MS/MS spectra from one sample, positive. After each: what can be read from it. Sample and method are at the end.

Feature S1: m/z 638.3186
84.044 | 21.6 [C4H6NO+]; 101.072 | 11.3 [C4H9N2O+]; 102.055 | 22.9 [C4H8NO2+]; 120.080 | 36.2 [C8H10N+]; 121.084 | 16.8; 126.055 | 16.7 [C6H8NO2+]; 166.053 | 93.8 [C11H6N2+•]; 166.084 | 14.0; 171.151 | 11.0; 183.114 | 19.1; 199.109 | 34.4 [C9H15N2O3+]; 201.127 | 43.7 [C14H17O+]; 211.106 | 17.7; 217.132 | 81.5; 218.137 | 16.3; 227.102 | 100.0 [C10H15N2O4+]; 228.106 | 25.5; 245.126 | 49.5; 246.143 | 13.9; 265.121 | 60.1; 265.157 | 18.8; 266.127 | 18.1; 284.130 | 13.6 [C20H16N2+•]; 326.172 | 62.8 [C15H24N3O5+]; 329.153 | 11.6 [C23H21O2+]; 342.183 | 20.1; 374.169 | 50.8; 431.248 | 11.5; 445.244 | 24.8 [C23H33N4O5+ (C10H11NO3 lost)]; 455.268 | 35.2 [C30H35N2O2+ (C3H9N3O6 lost)]; 472.297 | 12.0 [C30H38N3O2+ (C3H6N2O6 lost)]; 473.239 | 23.3 [C24H33N4O6+ (C9H11NO2 lost)]; 486.267 | 22.5 [C32H32N5+ (CH12O8 lost)]; 491.217 | 24.8 [C28H31N2O6+ (C5H13N3O2 lost)]; 583.314 | 36.8 [C31H43N4O7+ (C2HNO lost)]; 638.314 | 23.6 [precursor]
Best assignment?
Best ion formula, uncertain: C33H44N5O8+. Estimated probability 0.55. It comes off at 2.9 min.

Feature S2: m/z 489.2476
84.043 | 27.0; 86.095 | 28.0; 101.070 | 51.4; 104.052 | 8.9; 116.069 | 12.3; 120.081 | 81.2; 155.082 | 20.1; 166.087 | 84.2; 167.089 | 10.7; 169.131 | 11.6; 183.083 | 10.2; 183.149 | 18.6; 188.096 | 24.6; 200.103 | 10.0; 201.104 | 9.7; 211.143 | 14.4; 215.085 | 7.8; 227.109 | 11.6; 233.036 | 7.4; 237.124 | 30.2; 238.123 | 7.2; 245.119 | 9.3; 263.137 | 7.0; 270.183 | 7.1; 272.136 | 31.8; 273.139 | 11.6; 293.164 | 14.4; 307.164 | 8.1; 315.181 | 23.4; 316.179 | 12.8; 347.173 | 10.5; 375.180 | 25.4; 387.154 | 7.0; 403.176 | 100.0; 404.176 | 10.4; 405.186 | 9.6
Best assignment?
By mass alone: 120.081 C8H10N+, 101.070 C4H9N2O+. No formula scored well. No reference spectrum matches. It comes off at 2.5 min.

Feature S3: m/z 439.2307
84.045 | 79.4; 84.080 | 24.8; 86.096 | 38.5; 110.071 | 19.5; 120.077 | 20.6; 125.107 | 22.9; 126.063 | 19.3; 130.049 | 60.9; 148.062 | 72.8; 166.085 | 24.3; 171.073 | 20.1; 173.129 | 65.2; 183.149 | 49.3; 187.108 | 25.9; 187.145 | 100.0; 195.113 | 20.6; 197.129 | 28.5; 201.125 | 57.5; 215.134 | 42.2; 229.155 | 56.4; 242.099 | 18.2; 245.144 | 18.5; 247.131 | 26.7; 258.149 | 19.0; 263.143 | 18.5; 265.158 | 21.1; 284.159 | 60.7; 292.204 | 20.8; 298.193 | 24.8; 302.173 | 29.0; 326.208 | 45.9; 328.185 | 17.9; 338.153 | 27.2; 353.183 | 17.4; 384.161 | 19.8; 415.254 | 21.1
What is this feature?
By mass alone: 125.107 C7H13N2+, 110.071 C5H8N3+, 86.096 C5H12N+, 84.080 C5H10N+, 84.045 C4H6NO+. No formula scored well. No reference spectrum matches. It comes off at 2.6 min.

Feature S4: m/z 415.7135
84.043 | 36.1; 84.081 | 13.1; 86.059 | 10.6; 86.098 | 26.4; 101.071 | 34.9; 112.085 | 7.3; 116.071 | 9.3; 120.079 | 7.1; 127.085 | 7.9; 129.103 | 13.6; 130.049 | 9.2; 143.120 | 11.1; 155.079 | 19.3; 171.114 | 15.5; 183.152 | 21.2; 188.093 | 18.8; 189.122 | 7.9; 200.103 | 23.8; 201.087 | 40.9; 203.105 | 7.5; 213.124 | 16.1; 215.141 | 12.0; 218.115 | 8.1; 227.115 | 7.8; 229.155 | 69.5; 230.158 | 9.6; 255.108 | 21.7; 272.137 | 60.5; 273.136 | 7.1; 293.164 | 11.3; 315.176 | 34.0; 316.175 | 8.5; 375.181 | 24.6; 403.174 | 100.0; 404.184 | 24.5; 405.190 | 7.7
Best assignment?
By mass alone: 130.049 C5H8NO3+, 129.103 C6H13N2O+, 116.071 C5H10NO2+, 101.071 C4H9N2O+, 86.059 C4H8NO+, 84.081 C5H10N+. No formula scored well. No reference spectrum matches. It comes off at 2.3 min.

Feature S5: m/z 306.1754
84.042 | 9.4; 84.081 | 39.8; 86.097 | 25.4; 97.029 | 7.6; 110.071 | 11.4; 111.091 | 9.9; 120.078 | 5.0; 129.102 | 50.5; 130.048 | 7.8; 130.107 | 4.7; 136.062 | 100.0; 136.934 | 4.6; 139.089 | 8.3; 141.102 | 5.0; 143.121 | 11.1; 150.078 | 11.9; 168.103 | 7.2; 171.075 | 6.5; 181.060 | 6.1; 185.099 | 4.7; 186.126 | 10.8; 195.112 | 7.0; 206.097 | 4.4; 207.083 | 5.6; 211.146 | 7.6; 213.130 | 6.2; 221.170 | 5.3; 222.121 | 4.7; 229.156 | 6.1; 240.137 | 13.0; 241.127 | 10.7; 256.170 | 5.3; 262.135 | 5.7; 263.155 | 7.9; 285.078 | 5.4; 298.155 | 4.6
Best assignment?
By mass alone: 111.091 C6H11N2+, 110.071 C5H8N3+, 97.029 C5H5O2+, 86.097 C5H12N+, 84.081 C5H10N+. No formula scored well. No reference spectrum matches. It comes off at 2.2 min.

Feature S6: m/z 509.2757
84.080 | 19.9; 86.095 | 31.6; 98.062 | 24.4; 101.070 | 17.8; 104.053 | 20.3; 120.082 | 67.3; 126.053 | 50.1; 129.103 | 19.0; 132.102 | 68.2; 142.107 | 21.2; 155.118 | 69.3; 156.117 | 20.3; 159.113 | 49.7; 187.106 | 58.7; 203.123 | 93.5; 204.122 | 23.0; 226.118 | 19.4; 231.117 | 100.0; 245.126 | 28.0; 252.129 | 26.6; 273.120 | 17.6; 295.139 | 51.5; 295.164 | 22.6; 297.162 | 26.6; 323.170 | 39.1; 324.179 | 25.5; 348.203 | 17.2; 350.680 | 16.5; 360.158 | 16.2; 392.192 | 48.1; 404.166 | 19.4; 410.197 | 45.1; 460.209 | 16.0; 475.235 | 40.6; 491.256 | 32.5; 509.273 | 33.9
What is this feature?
By mass alone: 132.102 C6H14NO2+, 129.103 C6H13N2O+, 120.082 C8H10N+, 101.070 C4H9N2O+, 84.080 C5H10N+. No formula scored well. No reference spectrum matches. It comes off at 2.9 min.

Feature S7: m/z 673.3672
86.094 | 43.1; 101.070 | 57.8 [C4H9N2O+]; 120.081 | 27.7 [C8H10N+]; 130.064 | 37.0 [C9H8N+]; 132.100 | 34.0; 159.093 | 36.5; 160.095 | 20.4; 173.127 | 55.0; 200.139 | 32.2 [C9H18N3O2+]; 201.123 | 88.7 [C9H17N2O3+]; 228.137 | 56.3 [C15H18NO+]; 269.139 | 77.5; 270.122 | 82.6; 271.122 | 27.7 [C19H15N2+]; 280.102 | 20.6 [C10H18NO8+]; 287.152 | 94.5 [C17H21NO3+•]; 288.159 | 24.2 [C17H22NO3+]; 297.131 | 100.0; 298.121 | 39.3 [C21H16NO+]; 300.194 | 28.6; 315.145 | 44.1; 316.153 | 44.3; 337.229 | 24.8 [C11H29N8O4+]; 341.218 | 30.9; 342.210 | 20.0 [C10H28N7O6+]; 425.187 | 39.3 [C16H25N8O6+]; 426.176 | 90.1 [C21H24N5O5+]; 443.200 | 58.0 [C16H27N8O7+]; 444.199 | 20.6; 514.286 | 21.2 [C23H40N5O8+ (C9H9N3 lost)]; 525.245 | 32.6; 542.267 | 27.7; 543.274 | 22.3 [C30H35N6O4+ (C2H14N2O4 lost)]; 634.327 | 46.9; 635.339 | 31.5; 655.353 | 27.1 [C32H47N8O7+ (H2O lost)]
What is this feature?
Likely formula C32H48N8O8 ([M+H]+, ion C32H49N8O8+). Class: Polypeptides. Estimated probability 0.85. It comes off at 2.8 min.
Structure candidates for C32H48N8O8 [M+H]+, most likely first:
  CC(C)CC(NC(=O)C(NC(=O)C(CCC(N)=O)NC(=O)C(Cc1c[nH]c2ccccc12)NC(=O)C(N)CCC(N)=O)C(C)C)C(=O)O (in silico), p=12%
  not listed, p=88%

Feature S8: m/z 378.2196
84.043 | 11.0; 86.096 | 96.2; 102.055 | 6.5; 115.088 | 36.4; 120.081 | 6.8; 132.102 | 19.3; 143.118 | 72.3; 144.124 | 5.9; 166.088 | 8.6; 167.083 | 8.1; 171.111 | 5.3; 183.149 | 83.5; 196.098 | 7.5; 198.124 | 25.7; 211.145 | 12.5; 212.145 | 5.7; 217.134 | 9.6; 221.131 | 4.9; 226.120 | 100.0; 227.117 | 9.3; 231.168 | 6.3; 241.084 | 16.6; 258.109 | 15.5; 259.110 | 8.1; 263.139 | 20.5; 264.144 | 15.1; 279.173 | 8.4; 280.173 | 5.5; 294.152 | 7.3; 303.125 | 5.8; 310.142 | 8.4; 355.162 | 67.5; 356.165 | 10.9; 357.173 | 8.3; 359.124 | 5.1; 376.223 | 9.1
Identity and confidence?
By mass alone: 132.102 C6H14NO2+, 120.081 C8H10N+, 102.055 C4H8NO2+, 86.096 C5H12N+. No formula scored well. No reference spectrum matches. It comes off at 2.6 min.

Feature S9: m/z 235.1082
83.060 | 10.3 [C4H7N2+ (C8H8O3 lost)]; 84.079 | 16.9; 85.028 | 10.1 [C4H5O2+ (C8H10N2O lost)]; 90.946 | 8.6; 91.054 | 9.8 [C7H7+ (C5H8N2O3 lost)]; 101.110 | 12.3; 107.050 | 100.0 [C7H7O+ (C5H8N2O2 lost)]; 107.951 | 9.6; 110.074 | 9.6; 111.053 | 10.8; 116.984 | 8.3; 118.921 | 10.8; 119.053 | 10.6; 120.081 | 10.6 [C8H10N+ (C4H5NO3 lost)]; 129.101 | 10.8; 133.078 | 11.6; 136.075 | 54.9 [C8H10NO+ (C4H5NO2 lost)]; 137.061 | 10.8 [C8H9O2+ (C4H6N2O lost)]; 145.015 | 10.1; 148.092 | 10.6; 165.907 | 10.1; 167.134 | 10.3; 170.955 | 16.4; 176.967 | 12.8; 179.105 | 11.3 [C11H15O2+ (CN2O lost)]; 184.970 | 9.6; 186.933 | 9.6; 191.057 | 10.3 [C10H9NO3+•]; 191.930 | 11.3; 193.131 | 9.3; 196.147 | 10.3; 219.942 | 9.8; 221.079 | 12.8; 232.923 | 14.6; 233.090 | 8.6; 235.105 | 18.6 [precursor]
Best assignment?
Likely formula C12H14N2O3 ([M+H]+, ion C12H15N2O3+). Estimated probability 0.77. It comes off at 1.5 min.
Structure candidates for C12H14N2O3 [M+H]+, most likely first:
  cyclo(L-Tyr-Ala), CC1NC(=O)C(Cc2ccc(O)cc2)NC1=O, p=39%
  not listed, p=61%

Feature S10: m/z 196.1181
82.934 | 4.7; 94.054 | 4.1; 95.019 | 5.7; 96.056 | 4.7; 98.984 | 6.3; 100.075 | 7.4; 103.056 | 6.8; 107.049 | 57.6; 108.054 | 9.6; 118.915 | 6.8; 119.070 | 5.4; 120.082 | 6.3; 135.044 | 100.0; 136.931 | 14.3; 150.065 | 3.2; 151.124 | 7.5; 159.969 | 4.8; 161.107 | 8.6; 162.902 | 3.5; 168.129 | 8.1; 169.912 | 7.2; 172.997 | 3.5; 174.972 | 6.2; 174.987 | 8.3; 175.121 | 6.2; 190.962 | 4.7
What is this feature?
By mass alone: 119.070 C5H11O3+. No formula scored well. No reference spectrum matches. It comes off at 1.8 min.

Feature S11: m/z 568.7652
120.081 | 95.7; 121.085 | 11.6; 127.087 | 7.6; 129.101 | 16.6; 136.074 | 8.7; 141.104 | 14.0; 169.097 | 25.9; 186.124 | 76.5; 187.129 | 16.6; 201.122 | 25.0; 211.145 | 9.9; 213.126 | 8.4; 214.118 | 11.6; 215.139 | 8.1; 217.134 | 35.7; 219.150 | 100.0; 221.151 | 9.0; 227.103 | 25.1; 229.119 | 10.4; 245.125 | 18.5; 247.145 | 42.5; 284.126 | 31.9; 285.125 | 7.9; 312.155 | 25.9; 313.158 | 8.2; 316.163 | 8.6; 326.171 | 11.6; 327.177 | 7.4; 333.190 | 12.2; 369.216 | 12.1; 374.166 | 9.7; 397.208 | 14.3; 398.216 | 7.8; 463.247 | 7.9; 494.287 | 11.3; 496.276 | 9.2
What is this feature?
By mass alone: 127.087 C6H11N2O+, 120.081 C8H10N+. No formula scored well. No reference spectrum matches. It comes off at 2.7 min.

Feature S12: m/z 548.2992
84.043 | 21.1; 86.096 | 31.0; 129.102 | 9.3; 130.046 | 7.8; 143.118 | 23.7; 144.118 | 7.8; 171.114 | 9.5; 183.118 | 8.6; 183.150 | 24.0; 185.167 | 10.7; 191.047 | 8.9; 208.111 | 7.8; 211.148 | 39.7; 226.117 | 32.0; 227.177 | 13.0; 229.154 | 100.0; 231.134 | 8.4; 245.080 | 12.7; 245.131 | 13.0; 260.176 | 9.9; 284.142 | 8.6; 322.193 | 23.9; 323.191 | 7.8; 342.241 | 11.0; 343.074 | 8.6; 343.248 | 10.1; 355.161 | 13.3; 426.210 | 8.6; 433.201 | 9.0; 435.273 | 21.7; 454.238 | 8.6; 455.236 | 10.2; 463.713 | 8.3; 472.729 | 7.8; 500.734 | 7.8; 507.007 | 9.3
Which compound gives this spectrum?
By mass alone: 129.102 C6H13N2O+, 86.096 C5H12N+. No formula scored well. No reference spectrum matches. It comes off at 3.1 min.

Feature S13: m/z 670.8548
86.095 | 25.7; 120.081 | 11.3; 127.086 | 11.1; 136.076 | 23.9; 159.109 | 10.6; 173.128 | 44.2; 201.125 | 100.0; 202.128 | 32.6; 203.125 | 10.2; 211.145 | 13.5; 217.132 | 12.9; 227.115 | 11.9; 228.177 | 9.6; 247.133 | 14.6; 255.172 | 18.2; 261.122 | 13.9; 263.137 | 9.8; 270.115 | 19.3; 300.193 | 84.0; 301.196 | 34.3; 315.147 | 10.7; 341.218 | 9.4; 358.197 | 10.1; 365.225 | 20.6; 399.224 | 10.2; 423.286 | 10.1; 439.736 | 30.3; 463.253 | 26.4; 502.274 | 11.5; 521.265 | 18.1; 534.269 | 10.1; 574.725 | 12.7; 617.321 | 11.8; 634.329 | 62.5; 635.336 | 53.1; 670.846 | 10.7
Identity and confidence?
By mass alone: 136.076 C8H10NO+, 120.081 C8H10N+. No formula scored well. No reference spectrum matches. It comes off at 2.7 min.

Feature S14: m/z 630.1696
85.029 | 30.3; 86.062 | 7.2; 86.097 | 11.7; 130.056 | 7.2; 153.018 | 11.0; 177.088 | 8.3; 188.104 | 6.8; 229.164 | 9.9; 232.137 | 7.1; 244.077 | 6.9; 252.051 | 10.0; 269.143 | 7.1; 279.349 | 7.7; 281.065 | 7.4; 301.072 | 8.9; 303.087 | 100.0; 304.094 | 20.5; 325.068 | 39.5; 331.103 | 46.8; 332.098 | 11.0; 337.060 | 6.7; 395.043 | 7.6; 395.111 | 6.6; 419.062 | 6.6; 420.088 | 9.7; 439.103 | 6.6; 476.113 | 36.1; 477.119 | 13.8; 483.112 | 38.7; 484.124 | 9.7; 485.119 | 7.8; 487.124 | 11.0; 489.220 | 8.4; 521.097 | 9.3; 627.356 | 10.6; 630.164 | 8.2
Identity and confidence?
By mass alone: 86.097 C5H12N+, 85.029 C4H5O2+. No formula scored well. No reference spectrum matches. It comes off at 2.9 min.

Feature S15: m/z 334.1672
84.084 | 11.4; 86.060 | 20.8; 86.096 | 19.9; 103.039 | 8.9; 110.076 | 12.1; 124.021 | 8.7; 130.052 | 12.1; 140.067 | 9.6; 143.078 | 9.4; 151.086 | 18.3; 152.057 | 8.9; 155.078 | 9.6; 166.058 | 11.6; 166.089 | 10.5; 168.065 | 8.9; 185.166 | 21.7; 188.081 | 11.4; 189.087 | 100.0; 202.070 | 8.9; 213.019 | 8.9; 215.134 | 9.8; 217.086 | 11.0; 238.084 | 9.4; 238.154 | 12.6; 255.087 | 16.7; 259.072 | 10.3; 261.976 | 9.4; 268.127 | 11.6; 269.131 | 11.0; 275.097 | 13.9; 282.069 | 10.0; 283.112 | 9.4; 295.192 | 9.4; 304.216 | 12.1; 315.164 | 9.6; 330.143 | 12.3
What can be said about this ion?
By mass alone: 103.039 C4H7O3+, 86.096 C5H12N+, 86.060 C4H8NO+. No formula scored well. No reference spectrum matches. It comes off at 1.8 min.

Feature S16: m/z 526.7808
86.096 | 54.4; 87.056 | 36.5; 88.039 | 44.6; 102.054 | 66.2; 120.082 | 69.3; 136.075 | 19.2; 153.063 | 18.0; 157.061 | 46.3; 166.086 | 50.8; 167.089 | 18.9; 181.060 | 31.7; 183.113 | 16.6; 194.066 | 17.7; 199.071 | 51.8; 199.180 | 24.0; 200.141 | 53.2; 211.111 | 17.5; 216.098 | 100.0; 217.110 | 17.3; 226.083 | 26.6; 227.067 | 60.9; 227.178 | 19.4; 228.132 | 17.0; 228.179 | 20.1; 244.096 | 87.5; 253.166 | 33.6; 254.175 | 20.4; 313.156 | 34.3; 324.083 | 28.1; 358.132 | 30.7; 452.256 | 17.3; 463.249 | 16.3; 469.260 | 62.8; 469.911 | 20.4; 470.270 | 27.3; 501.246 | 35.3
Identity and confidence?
By mass alone: 102.054 C4H8NO2+, 88.039 C3H6NO2+, 87.056 C3H7N2O+, 86.096 C5H12N+. No formula scored well. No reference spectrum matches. It comes off at 3.0 min.

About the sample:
Source given for the study: multiple bacteria species
MS platform: maXis
Strain: Peptoniphilus sp. BV3AC2
Material: bacterial culture
Medium: fecal culture medium with bile salts
Method: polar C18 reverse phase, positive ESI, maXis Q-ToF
Extract: methanol
Time: 72 h anaerobic incubation
Project: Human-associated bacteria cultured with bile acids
